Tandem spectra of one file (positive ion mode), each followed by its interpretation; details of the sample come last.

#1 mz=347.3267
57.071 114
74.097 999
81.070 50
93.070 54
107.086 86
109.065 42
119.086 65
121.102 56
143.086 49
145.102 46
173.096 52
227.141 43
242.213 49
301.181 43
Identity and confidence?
Tentative composition C19H43N2O3+. It comes off at 8.7 min.
Assigned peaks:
- 57.071 C4H9+
- 74.097 C4H12N+
- 81.070 C6H9+
- 93.070 C7H9+
- 107.086 C8H11+
- 109.065 C7H9O+
- 119.086 C9H11+
- 121.102 C9H13+
- 145.102 C11H13+

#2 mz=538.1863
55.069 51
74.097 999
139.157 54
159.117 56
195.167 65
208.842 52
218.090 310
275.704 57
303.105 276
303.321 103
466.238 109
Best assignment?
By mass alone: 159.117 C12H15+, 74.097 C4H12N+. It comes off at 8.7 min.

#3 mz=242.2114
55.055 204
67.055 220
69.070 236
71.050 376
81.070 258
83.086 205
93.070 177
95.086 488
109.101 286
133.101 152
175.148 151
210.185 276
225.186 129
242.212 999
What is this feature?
Tentatively methyl (Z)-13-aminotridec-8-enoate, COC(=O)CCCCCCC=CCCCCN or a related isomer (C14H27NO2, [M+H]+). It comes off at 8.7 min.
Ranked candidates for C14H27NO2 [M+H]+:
- methyl (Z)-13-aminotridec-8-enoate, COC(=O)CCCCCCC=CCCCCN: 0.51
- something else: 0.49
Assigned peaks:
- 55.055 C4H7+
- 67.055 C5H7+
- 69.070 C5H9+
- 71.050 C4H7O+
- 81.070 C6H9+
- 83.086 C6H11+
- 93.070 C7H9+
- 95.086 C7H11+
- 109.101 C8H13+
- 133.101 C10H13+
- 175.148 C13H19+ (loss of CH9NO2)
- 210.185 C13H24NO+ (loss of CH4O)
- 225.186 C14H25O2+ (loss of NH3)
- 242.212 C14H28NO2+ (precursor)

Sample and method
Source given for the study: environmental samples
Mass spectrometer: Q Exactive HF
Preparation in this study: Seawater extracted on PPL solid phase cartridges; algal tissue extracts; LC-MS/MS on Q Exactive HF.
Extract: PPL solid phase extraction
Setting: kelp forest site 2
Water position: Benthos
Material: seawater dissolved organic matter
Project: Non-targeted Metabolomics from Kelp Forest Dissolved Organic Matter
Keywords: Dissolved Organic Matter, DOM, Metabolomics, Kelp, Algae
